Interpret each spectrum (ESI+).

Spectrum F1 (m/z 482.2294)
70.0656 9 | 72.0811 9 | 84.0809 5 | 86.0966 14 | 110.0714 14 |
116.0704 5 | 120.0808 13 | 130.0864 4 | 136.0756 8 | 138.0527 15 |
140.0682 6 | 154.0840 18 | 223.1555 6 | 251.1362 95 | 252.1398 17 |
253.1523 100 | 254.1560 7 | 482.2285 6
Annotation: Low-mass fragments fit 116.0704 C5H10NO2+, 86.0966 C5H12N+, 84.0809 C5H10N+, 72.0811 C4H10N+, 70.0656 C4H8N+. Retention 70 s.

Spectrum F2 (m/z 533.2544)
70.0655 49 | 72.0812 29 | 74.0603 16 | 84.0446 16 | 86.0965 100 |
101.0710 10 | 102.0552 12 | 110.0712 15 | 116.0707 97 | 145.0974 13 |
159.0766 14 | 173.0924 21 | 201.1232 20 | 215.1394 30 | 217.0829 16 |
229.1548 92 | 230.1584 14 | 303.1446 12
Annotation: Low-mass fragments fit 159.0766 C6H11N2O3+, 116.0707 C5H10NO2+, 102.0552 C4H8NO2+, 101.0710 C4H9N2O+, 86.0965 C5H12N+, 84.0446 C4H6NO+, 74.0603 C3H8NO+, 72.0812 C4H10N+, 70.0655 C4H8N+. Often a marker: 86.0965 (leucine or isoleucine immonium), 84.0446 (glutamate or glutamine fragment), 70.0655 (proline immonium); isomers are possible. Retention 68 s.

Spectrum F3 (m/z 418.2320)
70.0655 14 C4H8N+ | 72.0811 32 C4H10N+ | 74.0603 22 C3H8NO+ | 84.0445 13 C4H6NO+ | 84.0809 9 C5H10N+ |
86.0966 100 C5H12N+ | 101.0711 11 C4H9N2O+ | 102.0550 14 C4H8NO2+ | 132.1019 13 C6H14NO2+ | 143.1180 20 C7H15N2O+ |
159.0766 13 C6H11N2O3+ | 171.1132 8 C8H15N2O2+ | 173.1287 16 C8H17N2O2+ | 201.1234 20 C9H17N2O3+ | 203.1393 12 C9H19N2O3+ |
216.0983 9 C8H14N3O4+ | 217.0823 11 C8H13N2O5+ | 231.0976 11 C9H15N2O5+
Annotation: Ion formula probably C17H32N5O7+. This scan alone may not settle the call. (p = 0.65). Retention 60 s.

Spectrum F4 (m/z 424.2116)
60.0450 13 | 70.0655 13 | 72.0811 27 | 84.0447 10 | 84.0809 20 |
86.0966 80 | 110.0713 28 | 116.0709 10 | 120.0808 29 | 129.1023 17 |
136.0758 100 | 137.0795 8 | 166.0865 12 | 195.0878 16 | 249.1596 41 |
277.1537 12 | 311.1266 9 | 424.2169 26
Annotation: Low-mass fragments fit 116.0709 C5H10NO2+, 86.0966 C5H12N+, 84.0809 C5H10N+, 84.0447 C4H6NO+, 72.0811 C4H10N+, 70.0655 C4H8N+, 60.0450 C2H6NO+. Often a marker: 86.0966 (leucine or isoleucine immonium), 84.0809 (lysine or pipecolate immonium); isomers are possible. Retention 71 s.

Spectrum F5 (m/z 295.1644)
69.0702 5 C5H9+ | 86.0966 100 C5H12N+ | 87.0998 5 | 120.0808 10 | 136.0757 4 |
164.0932 13 | 166.0864 4 C9H12NO2+ | 177.1024 3 | 182.0813 7 C9H12NO3+ | 295.1649 3 precursor
Annotation: Likely H-Leu-Tyr-OH, CC(C)CC(N)C(=O)NC(Cc1ccc(O)cc1)C(=O)O or a close isomer (C15H22N2O4, [M+H]+). Class: Carboxylic acids and derivatives. (p = 0.86). Retention 65 s.
Structure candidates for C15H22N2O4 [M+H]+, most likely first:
  Ile-Tyr, CCC(C)C(N)C(=O)NC(Cc1ccc(O)cc1)C(=O)O, p=27%
  H-Leu-Tyr-OH, CC(C)CC(N)C(=O)NC(Cc1ccc(O)cc1)C(=O)O, p=11%
  not listed, p=62%

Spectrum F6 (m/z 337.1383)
60.0561 36 | 70.0655 27 C4H8N+ | 72.0811 44 C4H10N+ | 84.0810 20 C5H10N+ | 86.0966 26 C5H12N+ |
116.0707 39 C5H10NO2+ | 120.0809 100 | 127.0503 20 C5H7N2O2+ | 129.1023 78 C6H13N2O+ | 136.0758 33 C8H10NO+ |
146.0602 28 C9H8NO+ | 166.0864 38 C9H12NO2+ | 182.0815 33 C9H12NO3+ | 188.0708 68 C11H10NO2+ | 191.1178 30 C11H15N2O+ |
229.0973 56 C13H13N2O2+ | 301.1178 19 C16H17N2O4+ (loss of 2 H2O) | 302.1006 35
Annotation: Likely formula C16H20N2O6 ([M+H]+, ion C16H21N2O6+). This scan alone may not settle the call. (p = 0.71). Retention 65 s.

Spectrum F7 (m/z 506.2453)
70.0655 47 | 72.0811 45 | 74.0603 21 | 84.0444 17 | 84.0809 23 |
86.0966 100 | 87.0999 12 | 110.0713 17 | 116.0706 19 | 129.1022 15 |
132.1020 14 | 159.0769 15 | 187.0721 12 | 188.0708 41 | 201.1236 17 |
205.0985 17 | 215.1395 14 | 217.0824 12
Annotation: Low-mass fragments fit 116.0706 C5H10NO2+, 86.0966 C5H12N+, 84.0809 C5H10N+, 84.0444 C4H6NO+, 74.0603 C3H8NO+, 72.0811 C4H10N+, 70.0655 C4H8N+. Often a marker: 86.0966 (leucine or isoleucine immonium), 84.0809 (lysine or pipecolate immonium), 84.0444 (glutamate or glutamine fragment); isomers are possible. Retention 62 s.

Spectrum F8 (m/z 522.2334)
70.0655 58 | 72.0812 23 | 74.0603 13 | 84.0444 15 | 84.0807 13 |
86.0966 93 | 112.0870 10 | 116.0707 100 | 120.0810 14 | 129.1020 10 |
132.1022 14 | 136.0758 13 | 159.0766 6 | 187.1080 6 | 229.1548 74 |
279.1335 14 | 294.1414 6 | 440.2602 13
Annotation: Low-mass fragments fit 116.0707 C5H10NO2+, 86.0966 C5H12N+, 84.0807 C5H10N+, 84.0444 C4H6NO+, 74.0603 C3H8NO+, 72.0812 C4H10N+, 70.0655 C4H8N+. Often a marker: 86.0966 (leucine or isoleucine immonium), 70.0655 (proline immonium); isomers are possible. Retention 70 s.

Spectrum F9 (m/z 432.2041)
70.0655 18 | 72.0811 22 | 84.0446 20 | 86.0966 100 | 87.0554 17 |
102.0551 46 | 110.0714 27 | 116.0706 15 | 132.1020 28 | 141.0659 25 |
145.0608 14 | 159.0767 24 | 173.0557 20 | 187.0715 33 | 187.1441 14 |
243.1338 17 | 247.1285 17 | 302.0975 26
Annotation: Low-mass fragments fit 173.0557 C6H9N2O4+, 145.0608 C5H9N2O3+, 141.0659 C6H9N2O2+, 116.0706 C5H10NO2+, 102.0551 C4H8NO2+, 87.0554 C3H7N2O+, 86.0966 C5H12N+, 84.0446 C4H6NO+, 72.0811 C4H10N+, 70.0655 C4H8N+. Often a marker: 86.0966 (leucine or isoleucine immonium), 84.0446 (glutamate or glutamine fragment), 70.0655 (proline immonium); isomers are possible. Retention 66 s.

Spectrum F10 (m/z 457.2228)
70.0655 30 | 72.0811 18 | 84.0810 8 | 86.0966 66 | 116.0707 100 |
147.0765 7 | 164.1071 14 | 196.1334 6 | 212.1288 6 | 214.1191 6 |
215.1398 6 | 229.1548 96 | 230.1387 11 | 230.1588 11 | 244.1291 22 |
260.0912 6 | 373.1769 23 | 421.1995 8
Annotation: Low-mass fragments fit 147.0765 C5H11N2O3+, 116.0707 C5H10NO2+, 86.0966 C5H12N+, 84.0810 C5H10N+, 72.0811 C4H10N+, 70.0655 C4H8N+. Often a marker: 86.0966 (leucine or isoleucine immonium), 70.0655 (proline immonium); isomers are possible. Retention 69 s.

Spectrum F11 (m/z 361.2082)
70.0655 14 C4H8N+ | 72.0811 39 C4H10N+ | 74.0603 100 C3H8NO+ | 84.0446 26 C4H6NO+ | 86.0966 95 C5H12N+ |
119.0816 63 C4H11N2O2+ | 132.1019 62 C6H14NO2+ | 140.0707 20 C7H10NO2+ | 156.0770 14 C6H10N3O2+ | 159.0768 21 C6H11N2O3+ |
184.1087 21 C8H14N3O2+ | 185.0922 16 C8H13N2O3+ | 195.0764 26 C9H11N2O3+ | 212.1036 24 C9H14N3O3+ | 215.1396 15 C10H19N2O3+ |
230.1137 64 C9H16N3O4+ | 325.1764 22 | 343.1978 24 C15H27N4O5+ (loss of H2O)
Annotation: Tentatively Thr-Gln-Ile, CCC(C)C(NC(=O)C(CCC(N)=O)NC(=O)C(N)C(C)O)C(=O)O or a related isomer (C15H28N4O6, [M+H]+). (p = 0.51). Retention 62 s.
Structure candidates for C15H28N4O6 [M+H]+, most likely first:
  Thr-Gln-Leu, CC(C)CC(NC(=O)C(CCC(N)=O)NC(=O)C(N)C(C)O)C(=O)O, p=17%
  Thr-Gln-Ile, CCC(C)C(NC(=O)C(CCC(N)=O)NC(=O)C(N)C(C)O)C(=O)O, p=9%
  not listed, p=74%

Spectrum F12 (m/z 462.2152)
60.0449 9 C2H6NO+ | 70.0655 11 C4H8N+ | 72.0811 100 C4H10N+ | 74.0603 13 C3H8NO+ | 84.0445 10 C4H6NO+ |
86.0966 58 C5H12N+ | 87.0555 6 | 102.0550 14 C4H8NO2+ | 126.0548 6 C6H8NO2+ | 132.1019 28 C6H14NO2+ |
171.0764 9 | 185.1650 9 | 189.0869 15 | 201.1235 6 | 217.0823 18 |
231.0980 12 | 231.1707 38 | 247.1290 10
Annotation: Ion formula probably C24H32NO8+. This spectrum alone may not be enough to confirm it. (p = 0.55). Retention 71 s.

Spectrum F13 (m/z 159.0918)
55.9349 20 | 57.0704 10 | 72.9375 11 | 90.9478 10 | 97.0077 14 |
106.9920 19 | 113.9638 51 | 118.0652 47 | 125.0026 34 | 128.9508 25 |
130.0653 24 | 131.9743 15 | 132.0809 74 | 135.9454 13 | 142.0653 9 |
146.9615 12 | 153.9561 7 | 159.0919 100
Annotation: Ion formula C10H11N2+; adduct and structure open. Retention 60 s.

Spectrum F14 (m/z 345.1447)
70.0655 15 C4H8N+ | 72.0811 44 C4H10N+ | 84.0446 3 | 84.0809 7 C5H10N+ | 86.0966 15 C5H12N+ |
116.0707 3 | 118.0863 4 | 119.0493 4 C8H7O+ | 129.1023 7 C6H13N2O+ | 130.0865 3 |
136.0758 100 C8H10NO+ | 137.0792 9 | 159.1130 4 | 182.0813 5 C9H12NO3+ | 183.1128 3 |
228.1348 5 | 310.1473 4
Annotation: Likely Tyr-Tyr, NC(Cc1ccc(O)cc1)C(=O)NC(Cc1ccc(O)cc1)C(=O)O or a close isomer (C18H20N2O5, [M+H]+). (p = 0.89). Retention 70 s.
Structure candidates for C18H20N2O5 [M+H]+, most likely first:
  Tyr-Tyr, NC(Cc1ccc(O)cc1)C(=O)NC(Cc1ccc(O)cc1)C(=O)O, p=89%
  not listed, p=11%

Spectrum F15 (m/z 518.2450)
70.0654 35 C4H8N+ | 72.0811 76 C4H10N+ | 74.0603 12 C3H8NO+ | 84.0447 18 C4H6NO+ | 86.0966 100 C5H12N+ |
101.0709 13 C4H9N2O+ | 102.0551 23 C4H8NO2+ | 110.0714 16 C5H8N3+ | 116.0706 64 C5H10NO2+ | 132.1013 15 C6H14NO2+ |
143.1180 15 C7H15N2O+ | 159.0765 23 C6H11N2O3+ | 171.1123 14 C8H15N2O2+ | 187.0718 28 C7H11N2O4+ | 201.1235 24 C9H17N2O3+ |
229.1184 13 C10H17N2O4+ | 229.1546 45 C11H21N2O3+ | 316.1105 14 C7H18N5O9+
Annotation: Likely formula C21H35N5O10 ([M+H]+, ion C21H36N5O10+). This scan alone may not settle the call. (p = 0.91). Retention 70 s.

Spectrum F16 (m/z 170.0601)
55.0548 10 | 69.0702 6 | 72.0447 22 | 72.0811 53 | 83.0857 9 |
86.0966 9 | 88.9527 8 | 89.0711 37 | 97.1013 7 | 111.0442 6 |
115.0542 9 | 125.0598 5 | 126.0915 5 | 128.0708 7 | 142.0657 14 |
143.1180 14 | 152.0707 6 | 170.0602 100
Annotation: Ion formula probably C11H8NO+. Another ion of the same compound would help confirm this. Retention 62 s.

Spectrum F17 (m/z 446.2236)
70.0655 29 C4H8N+ | 72.0811 73 C4H10N+ | 84.0445 35 C4H6NO+ | 86.0966 100 C5H12N+ | 87.0553 18 C3H7N2O+ |
101.0711 31 C4H9N2O+ | 102.0550 31 C4H8NO2+ | 129.0659 23 C5H9N2O2+ | 132.1020 22 C6H14NO2+ | 143.1180 17 C7H15N2O+ |
173.0922 20 C7H13N2O3+ | 197.1285 18 C10H17N2O2+ | 201.0870 27 C8H13N2O4+ | 201.1233 29 C9H17N2O3+ | 229.1185 24 C10H17N2O4+ |
230.0773 24 C8H12N3O5+ | 243.1336 25 C11H19N2O4+ | 246.1449 20 C10H20N3O4+
Annotation: Ion formula probably C18H32N5O8+. Another ion of the same compound would help confirm this. (p = 0.89). Retention 66 s.

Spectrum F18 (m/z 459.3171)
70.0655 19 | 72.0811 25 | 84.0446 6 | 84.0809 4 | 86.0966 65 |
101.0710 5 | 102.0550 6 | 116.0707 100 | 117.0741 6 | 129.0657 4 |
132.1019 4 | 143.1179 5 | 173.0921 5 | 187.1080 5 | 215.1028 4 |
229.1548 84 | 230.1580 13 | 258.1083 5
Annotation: Low-mass fragments fit 173.0921 C7H13N2O3+, 116.0707 C5H10NO2+, 102.0550 C4H8NO2+, 101.0710 C4H9N2O+, 86.0966 C5H12N+, 84.0446 C4H6NO+, 72.0811 C4H10N+, 70.0655 C4H8N+. Often a marker: 86.0966 (leucine or isoleucine immonium), 70.0655 (proline immonium); isomers are possible. Ranked ion formulas (unconfirmed): C22H43N4O6+ (score 0.11, explains 91%). Retention 72 s.

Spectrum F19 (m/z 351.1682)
70.0655 12 C4H8N+ | 72.0811 32 C4H10N+ | 74.0603 9 C3H8NO+ | 75.0556 21 C2H7N2O+ | 84.0446 13 C4H6NO+ |
84.0810 9 C5H10N+ | 86.0966 23 C5H12N+ | 101.0710 11 C4H9N2O+ | 120.0809 100 | 136.0758 21 C8H10NO+ |
148.0605 26 C5H10NO4+ | 169.0609 14 C7H9N2O3+ | 173.1286 82 C8H17N2O2+ | 177.1024 59 C10H13N2O+ | 186.0875 12 C7H12N3O3+ |
201.1234 21 C9H17N2O3+ | 205.0977 12 C11H13N2O2+ | 219.1495 26 C13H19N2O+
Annotation: Tentatively Gly-Gln-Phe, NCC(=O)NC(CCC(N)=O)C(=O)NC(Cc1ccccc1)C(=O)O or a related isomer (C16H22N4O5, [M+H]+). This scan alone may not settle the call. (p = 0.50). Retention 61 s.
Structure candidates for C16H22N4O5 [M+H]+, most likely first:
  Gly-Gln-Phe, NCC(=O)NC(CCC(N)=O)C(=O)NC(Cc1ccccc1)C(=O)O, p=33%
  Gly-Phe-Gln, NCC(=O)NC(Cc1ccccc1)C(=O)NC(CCC(N)=O)C(=O)O, p=3%
  not listed, p=64%

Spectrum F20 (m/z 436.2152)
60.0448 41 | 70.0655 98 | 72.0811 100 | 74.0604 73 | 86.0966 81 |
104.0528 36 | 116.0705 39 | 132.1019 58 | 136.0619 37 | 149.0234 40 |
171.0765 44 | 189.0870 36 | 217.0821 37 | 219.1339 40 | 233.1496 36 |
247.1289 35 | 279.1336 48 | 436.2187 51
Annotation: Low-mass fragments fit 116.0705 C5H10NO2+, 86.0966 C5H12N+, 74.0604 C3H8NO+, 72.0811 C4H10N+, 70.0655 C4H8N+, 60.0448 C2H6NO+. Often a marker: 86.0966 (leucine or isoleucine immonium), 70.0655 (proline immonium); isomers are possible. Retention 69 s.

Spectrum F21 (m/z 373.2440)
70.0655 14 C4H8N+ | 72.0811 10 C4H10N+ | 84.0445 11 C4H6NO+ | 84.0810 21 C5H10N+ | 86.0966 92 C5H12N+ |
87.0998 5 | 101.0710 7 C4H9N2O+ | 116.0706 5 C5H10NO2+ | 129.1023 4 C6H13N2O+ | 130.0500 43 C5H8NO3+ |
147.0765 100 C5H11N2O3+ | 148.0804 5 | 199.1806 27 C11H23N2O+ | 200.1835 4 | 227.0850 9 |
227.1756 7 C12H23N2O2+ | 260.1605 12 C11H22N3O4+ | 310.1577 14
Annotation: Tentatively Ile-Ile-Gln, CCC(C)C(N)C(=O)NC(C(=O)NC(CCC(N)=O)C(=O)O)C(C)CC or a related isomer (C17H32N4O5, [M+H]+). (p = 0.52). Retention 64 s.
Structure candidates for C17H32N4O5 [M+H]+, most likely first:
  Ile-Ile-Gln, CCC(C)C(N)C(=O)NC(C(=O)NC(CCC(N)=O)C(=O)O)C(C)CC, p=12%
  Ile-Leu-Gln, CCC(C)C(N)C(=O)NC(CC(C)C)C(=O)NC(CCC(N)=O)C(=O)O, p=4%
  Leu-Leu-Gln, CC(C)CC(N)C(=O)NC(CC(C)C)C(=O)NC(CCC(N)=O)C(=O)O, p=3%
  not listed, p=81%

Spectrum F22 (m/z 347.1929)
70.0655 36 C4H8N+ | 72.0811 60 C4H10N+ | 74.0604 54 C3H8NO+ | 84.0810 29 C5H10N+ | 86.0966 100 C5H12N+ |
129.0659 32 C5H9N2O2+ | 131.0816 28 C5H11N2O2+ | 132.1020 64 C6H14NO2+ | 136.0758 68 C8H10NO+ | 137.0793 49 |
143.1181 28 C7H15N2O+ | 159.0767 22 C6H11N2O3+ | 171.0766 56 C7H11N2O3+ | 189.0870 46 C7H13N2O4+ | 189.1233 48 C8H17N2O3+ |
198.0875 27 C8H12N3O3+ | 201.1236 22 C9H17N2O3+ | 217.0822 64 C8H13N2O5+
Annotation: Likely formula C14H26N4O6 ([M+H]+, ion C14H27N4O6+). (p = 0.80). Retention 68 s.

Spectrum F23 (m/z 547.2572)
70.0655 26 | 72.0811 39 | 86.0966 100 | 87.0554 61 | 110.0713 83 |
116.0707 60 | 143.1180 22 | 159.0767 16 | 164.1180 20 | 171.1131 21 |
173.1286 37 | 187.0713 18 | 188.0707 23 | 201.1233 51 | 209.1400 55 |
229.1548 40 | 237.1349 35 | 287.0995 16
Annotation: Low-mass fragments fit 164.1180 C9H14N3+, 116.0707 C5H10NO2+, 87.0554 C3H7N2O+, 86.0966 C5H12N+, 72.0811 C4H10N+, 70.0655 C4H8N+. Often a marker: 86.0966 (leucine or isoleucine immonium), 70.0655 (proline immonium); isomers are possible. Ranked ion formulas (unconfirmed): C33H36N2NaO4+ (score 0.48, explains 100%). Retention 60 s.

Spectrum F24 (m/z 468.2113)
70.0655 36 C4H8N+ | 72.0812 25 C4H10N+ | 74.0603 18 C3H8NO+ | 84.0446 12 C4H6NO+ | 84.0808 14 C5H10N+ |
86.0966 26 C5H12N+ | 87.0554 19 C3H7N2O+ | 110.0712 23 C5H8N3+ | 116.0705 14 C5H10NO2+ | 120.0809 100 |
136.0758 34 C8H10NO+ | 188.0715 13 C11H10NO2+ | 229.0976 23 C13H13N2O2+ | 249.1241 21 C13H17N2O3+ | 277.1184 12 C14H17N2O4+ |
279.1335 13 C14H19N2O4+ | 339.1172 13 | 468.2109 11 precursor
Annotation: Ion formula probably C20H30N5O8+. (p = 0.52). Retention 68 s.

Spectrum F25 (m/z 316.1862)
60.0449 11 C2H6NO+ | 70.0655 100 C4H8N+ | 72.0811 17 C4H10N+ | 84.0809 11 C5H10N+ | 86.0966 41 C5H12N+ |
105.0337 7 C7H5O+ | 116.0706 15 C5H10NO2+ | 132.1019 12 C6H14NO2+ | 149.0599 36 C9H9O2+ | 150.0634 6 |
157.0974 57 C7H13N2O2+ | 159.1129 12 C7H15N2O2+ | 173.1285 6 C8H17N2O2+ | 185.0922 35 C8H13N2O3+ | 189.1235 8 C8H17N2O3+ |
229.1548 52 C11H21N2O3+ (loss of C3H5NO2) | 230.1583 7 | 316.1853 17 precursor
Annotation: Tentatively Ser-Pro-Ile, CCC(C)C(NC(=O)C1CCCN1C(=O)C(N)CO)C(=O)O or a related isomer (C14H25N3O5, [M+H]+). (p = 0.52). Retention 67 s.
Structure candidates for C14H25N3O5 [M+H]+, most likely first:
  Ser-Pro-Ile, CCC(C)C(NC(=O)C1CCCN1C(=O)C(N)CO)C(=O)O, p=52%
  Ser-Pro-Leu, CC(C)CC(NC(=O)C1CCCN1C(=O)C(N)CO)C(=O)O, p=10%
  not listed, p=38%

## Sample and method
Sample origin: Mus musculus
Acquired on: Q Exactive
Study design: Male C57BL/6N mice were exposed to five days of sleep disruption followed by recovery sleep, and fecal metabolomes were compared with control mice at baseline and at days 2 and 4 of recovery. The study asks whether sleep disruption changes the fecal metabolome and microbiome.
Strain: C57BL/6N
Material: feces
Method: C18 UHPLC, Q Exactive, positive mode
Title: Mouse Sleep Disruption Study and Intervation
Keywords: Sleep Disruption
